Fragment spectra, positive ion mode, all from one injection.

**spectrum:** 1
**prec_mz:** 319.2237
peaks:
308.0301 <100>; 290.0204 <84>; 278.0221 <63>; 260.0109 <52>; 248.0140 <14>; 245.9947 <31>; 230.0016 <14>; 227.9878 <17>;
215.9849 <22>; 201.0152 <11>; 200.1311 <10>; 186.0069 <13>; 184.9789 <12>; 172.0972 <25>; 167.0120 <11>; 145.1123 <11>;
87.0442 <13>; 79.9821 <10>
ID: Low-mass fragments fit 87.0442 C4H7O2+. Elutes at 11.3 min.

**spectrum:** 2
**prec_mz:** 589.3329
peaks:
411.1574 <14>; 360.1678 <15> (C17H22N5O4+); 326.2074 <80>; 264.1342 <14> (C13H18N3O3+); 263.1433 <15>; 237.1228 <13> (C12H17N2O3+); 236.1375 <92>; 230.1550 <15> (C15H20NO+);
229.1555 <100> (C11H21N2O3+); 219.1136 <29> (C12H15N2O2+); 215.1388 <13> (C10H19N2O3+); 214.0862 <15> (C13H12NO2+); 176.1025 <20> (C6H14N3O3+); 163.0506 <22> (C8H7N2O2+); 152.0562 <13>; 151.0471 <31>;
147.0789 <19>; 110.0765 <15>
ID: Ion formula probably C29H45N6O7+. A better scan would help confirm this. Estimated probability 0.72. Elutes at 4.5 min.

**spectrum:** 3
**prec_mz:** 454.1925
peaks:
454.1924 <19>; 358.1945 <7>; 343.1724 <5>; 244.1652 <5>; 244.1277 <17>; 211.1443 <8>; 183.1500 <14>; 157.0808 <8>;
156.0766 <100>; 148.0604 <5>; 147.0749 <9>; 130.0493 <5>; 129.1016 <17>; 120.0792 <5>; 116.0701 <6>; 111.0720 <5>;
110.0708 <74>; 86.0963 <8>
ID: Low-mass fragments fit 147.0749 C5H11N2O3+, 116.0701 C5H10NO2+, 86.0963 C5H12N+. Elutes at 2.4 min.

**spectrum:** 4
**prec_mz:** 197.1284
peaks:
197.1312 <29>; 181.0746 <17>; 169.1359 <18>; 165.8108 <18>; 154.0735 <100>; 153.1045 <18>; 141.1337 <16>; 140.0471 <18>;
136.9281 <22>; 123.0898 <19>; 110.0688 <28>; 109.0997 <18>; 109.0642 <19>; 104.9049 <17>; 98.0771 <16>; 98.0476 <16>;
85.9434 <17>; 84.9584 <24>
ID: No confident match or formula. Elutes at 4.5 min.

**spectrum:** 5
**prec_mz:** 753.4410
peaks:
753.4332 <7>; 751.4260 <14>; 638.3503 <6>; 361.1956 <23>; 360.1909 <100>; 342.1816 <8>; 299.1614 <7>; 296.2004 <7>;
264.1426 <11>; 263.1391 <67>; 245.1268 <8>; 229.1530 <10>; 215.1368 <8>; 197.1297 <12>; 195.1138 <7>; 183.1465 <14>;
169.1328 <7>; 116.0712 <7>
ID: Low-mass fragments fit 116.0712 C5H10NO2+. Elutes at 4.4 min.

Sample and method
Source given for the study: environmental samples
Mass spectrometer: maXis
Preparation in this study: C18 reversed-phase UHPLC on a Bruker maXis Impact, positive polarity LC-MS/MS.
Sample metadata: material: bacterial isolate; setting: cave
Study: Cave Bacteria Metabolic Profiling
